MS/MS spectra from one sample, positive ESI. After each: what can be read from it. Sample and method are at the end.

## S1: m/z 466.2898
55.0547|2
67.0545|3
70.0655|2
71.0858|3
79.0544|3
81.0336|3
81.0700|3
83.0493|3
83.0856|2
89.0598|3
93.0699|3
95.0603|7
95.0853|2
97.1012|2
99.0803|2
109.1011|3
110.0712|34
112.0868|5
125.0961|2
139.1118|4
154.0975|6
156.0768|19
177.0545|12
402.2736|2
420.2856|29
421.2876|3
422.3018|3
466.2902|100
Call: Best ion formula, uncertain: C24H40N3O6+. Confidence 0.64. It comes off at 160 s.
Fragment ions: m/z 466.2902 C24H40N3O6+ (precursor) | m/z 422.3018 C23H40N3O4+ | m/z 420.2856 C23H38N3O4+ | m/z 402.2736 C23H36N3O3+ | m/z 177.0545 C10H9O3+ | m/z 156.0768 C6H10N3O2+ | m/z 154.0975 C7H12N3O+ | m/z 139.1118 C9H15O+ | m/z 125.0961 C8H13O+ | m/z 112.0868 C5H10N3+ | m/z 110.0712 C5H8N3+ | m/z 109.1011 C8H13+ | m/z 99.0803 C6H11O+ | m/z 97.1012 C7H13+ | m/z 95.0853 C7H11+ | m/z 95.0603 C5H7N2+ | m/z 93.0699 C7H9+ | m/z 83.0856 C6H11+ | m/z 83.0493 C5H7O+ | m/z 81.0700 C6H9+ | m/z 81.0336 C5H5O+ | m/z 79.0544 C6H7+ | m/z 71.0858 C5H11+ | m/z 70.0655 C4H8N+ | m/z 67.0545 C5H7+ | m/z 55.0547 C4H7+

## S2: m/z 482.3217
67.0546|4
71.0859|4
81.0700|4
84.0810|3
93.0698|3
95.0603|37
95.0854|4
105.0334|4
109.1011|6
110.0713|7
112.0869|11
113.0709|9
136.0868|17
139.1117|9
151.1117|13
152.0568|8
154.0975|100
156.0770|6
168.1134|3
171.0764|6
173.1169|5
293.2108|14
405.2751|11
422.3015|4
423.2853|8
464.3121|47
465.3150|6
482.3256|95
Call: Best ion formula, uncertain: C25H44N3O6+. Another ion of the same compound would help confirm this. Confidence 0.55. It comes off at 160 s.
Fragment ions: m/z 482.3256 C25H44N3O6+ (precursor) | m/z 464.3121 C25H42N3O5+ | m/z 423.2853 C23H39N2O5+ | m/z 405.2751 C23H37N2O4+ | m/z 293.2108 C18H29O3+ | m/z 173.1169 C9H17O3+ | m/z 171.0764 C7H11N2O3+ | m/z 156.0770 C6H10N3O2+ | m/z 154.0975 C7H12N3O+ | m/z 151.1117 C10H15O+ | m/z 139.1117 C9H15O+ | m/z 136.0868 C7H10N3+ | m/z 113.0709 C5H9N2O+ | m/z 112.0869 C5H10N3+ | m/z 110.0713 C5H8N3+ | m/z 109.1011 C8H13+ | m/z 95.0603 C5H7N2+ | m/z 71.0859 C5H11+

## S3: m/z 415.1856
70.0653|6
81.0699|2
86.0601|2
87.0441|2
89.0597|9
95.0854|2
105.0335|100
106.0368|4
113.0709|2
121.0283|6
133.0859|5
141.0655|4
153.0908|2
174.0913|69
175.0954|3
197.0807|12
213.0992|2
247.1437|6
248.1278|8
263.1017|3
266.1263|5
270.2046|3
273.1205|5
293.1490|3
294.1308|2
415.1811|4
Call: Best ion formula, uncertain: C22H27N2O6+. Confidence 0.55. It comes off at 165 s.
Fragment ions: m/z 248.1278 C14H18NO3+ | m/z 247.1437 C14H19N2O2+ | m/z 197.0807 C10H13O4+ | m/z 174.0913 C11H12NO+ | m/z 141.0655 C6H9N2O2+ | m/z 121.0283 C7H5O2+ | m/z 105.0335 C7H5O+ | m/z 70.0653 C4H8N+

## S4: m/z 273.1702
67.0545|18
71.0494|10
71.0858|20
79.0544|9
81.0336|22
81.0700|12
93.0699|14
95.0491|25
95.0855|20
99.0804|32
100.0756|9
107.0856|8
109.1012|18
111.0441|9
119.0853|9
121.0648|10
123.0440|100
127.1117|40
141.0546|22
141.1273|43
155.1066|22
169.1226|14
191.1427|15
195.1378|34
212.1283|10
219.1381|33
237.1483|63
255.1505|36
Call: C14H25O5+; most likely C14H24O5 as [M+H]+. No structure assigned. Confidence 0.75. It comes off at 162 s.
Fragment ions: m/z 237.1483 C14H21O3+ | m/z 219.1381 C14H19O2+ | m/z 195.1378 C12H19O2+ | m/z 191.1427 C13H19O+ | m/z 169.1226 C10H17O2+ | m/z 155.1066 C9H15O2+ | m/z 141.1273 C9H17O+ | m/z 141.0546 C7H9O3+ | m/z 127.1117 C8H15O+ | m/z 123.0440 C7H7O2+ | m/z 121.0648 C8H9O+ | m/z 119.0853 C9H11+ | m/z 111.0441 C6H7O2+ | m/z 109.1012 C8H13+ | m/z 107.0856 C8H11+ | m/z 99.0804 C6H11O+ | m/z 95.0855 C7H11+ | m/z 95.0491 C6H7O+ | m/z 93.0699 C7H9+ | m/z 81.0700 C6H9+ | m/z 81.0336 C5H5O+ | m/z 79.0544 C6H7+ | m/z 71.0858 C5H11+ | m/z 71.0494 C4H7O+ | m/z 67.0545 C5H7+

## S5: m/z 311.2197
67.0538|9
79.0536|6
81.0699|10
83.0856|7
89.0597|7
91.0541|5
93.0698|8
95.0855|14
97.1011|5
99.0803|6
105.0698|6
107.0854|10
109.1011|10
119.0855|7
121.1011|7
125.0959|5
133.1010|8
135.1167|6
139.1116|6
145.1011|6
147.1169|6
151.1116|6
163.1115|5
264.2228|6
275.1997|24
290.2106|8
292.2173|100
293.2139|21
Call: Ion formula C18H31O4+; adduct and structure open. A better scan would help confirm this. It comes off at 164 s.

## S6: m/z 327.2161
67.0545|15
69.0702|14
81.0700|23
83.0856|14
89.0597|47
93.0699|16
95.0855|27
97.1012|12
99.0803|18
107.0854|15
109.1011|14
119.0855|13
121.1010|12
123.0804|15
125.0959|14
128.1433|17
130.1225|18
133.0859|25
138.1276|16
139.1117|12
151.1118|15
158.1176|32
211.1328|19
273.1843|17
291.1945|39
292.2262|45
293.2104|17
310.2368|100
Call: C18H31O5+; most likely C18H30O5 as [M+H]+. No structure assigned. A better scan would help confirm this. Confidence 0.71. It comes off at 163 s.
Fragment ions: m/z 291.1945 C18H27O3+ | m/z 273.1843 C18H25O2+ | m/z 211.1328 C12H19O3+ | m/z 151.1118 C10H15O+ | m/z 139.1117 C9H15O+ | m/z 125.0959 C8H13O+ | m/z 123.0804 C8H11O+ | m/z 121.1010 C9H13+ | m/z 119.0855 C9H11+ | m/z 109.1011 C8H13+ | m/z 107.0854 C8H11+ | m/z 99.0803 C6H11O+ | m/z 97.1012 C7H13+ | m/z 95.0855 C7H11+ | m/z 93.0699 C7H9+ | m/z 83.0856 C6H11+ | m/z 81.0700 C6H9+ | m/z 69.0702 C5H9+ | m/z 67.0545 C5H7+

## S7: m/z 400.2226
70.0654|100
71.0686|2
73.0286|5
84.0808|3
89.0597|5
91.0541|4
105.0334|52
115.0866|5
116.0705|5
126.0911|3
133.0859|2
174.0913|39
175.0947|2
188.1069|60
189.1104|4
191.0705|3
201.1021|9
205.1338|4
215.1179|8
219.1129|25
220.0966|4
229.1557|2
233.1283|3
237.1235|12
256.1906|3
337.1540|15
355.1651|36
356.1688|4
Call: C22H30N3O4+; most likely C22H29N3O4 as [M+H]+. No structure assigned. Confidence 0.80. It comes off at 164 s.
Fragment ions: m/z 355.1651 C20H23N2O4+ | m/z 337.1540 C20H21N2O3+ | m/z 237.1235 C12H17N2O3+ | m/z 219.1129 C12H15N2O2+ | m/z 215.1179 C13H15N2O+ | m/z 205.1338 C12H17N2O+ | m/z 201.1021 C12H13N2O+ | m/z 188.1069 C12H14NO+ | m/z 174.0913 C11H12NO+ | m/z 116.0705 C5H10NO2+ | m/z 115.0866 C5H11N2O+ | m/z 105.0334 C7H5O+ | m/z 73.0286 C3H5O2+ | m/z 70.0654 C4H8N+

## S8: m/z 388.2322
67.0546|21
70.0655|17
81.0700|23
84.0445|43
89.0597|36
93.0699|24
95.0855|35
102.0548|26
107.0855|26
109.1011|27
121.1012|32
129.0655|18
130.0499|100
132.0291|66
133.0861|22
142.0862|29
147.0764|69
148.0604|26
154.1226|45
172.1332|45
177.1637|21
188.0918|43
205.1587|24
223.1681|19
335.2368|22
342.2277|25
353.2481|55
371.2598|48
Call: Best ion formula, uncertain: C19H34NO7+. Confidence 0.80. It comes off at 163 s.
Fragment ions: m/z 342.2277 C18H32NO5+ | m/z 223.1681 C14H23O2+ | m/z 205.1587 C14H21O+ | m/z 188.0918 C8H14NO4+ | m/z 177.1637 C13H21+ | m/z 172.1332 C9H18NO2+ | m/z 154.1226 C9H16NO+ | m/z 148.0604 C5H10NO4+ | m/z 142.0862 C7H12NO2+ | m/z 133.0861 C6H13O3+ | m/z 132.0291 C4H6NO4+ | m/z 130.0499 C5H8NO3+ | m/z 121.1012 C9H13+ | m/z 109.1011 C8H13+ | m/z 107.0855 C8H11+ | m/z 102.0548 C4H8NO2+ | m/z 95.0855 C7H11+ | m/z 93.0699 C7H9+ | m/z 89.0597 C4H9O2+ | m/z 84.0445 C4H6NO+ | m/z 81.0700 C6H9+ | m/z 70.0655 C4H8N+ | m/z 67.0546 C5H7+

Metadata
Source given for the study: environmental samples
Instrument: Q Exactive
Preparation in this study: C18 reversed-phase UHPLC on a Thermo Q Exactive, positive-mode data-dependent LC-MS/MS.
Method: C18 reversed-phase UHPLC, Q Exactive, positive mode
Project: EMP 500 Metabolomics
Repository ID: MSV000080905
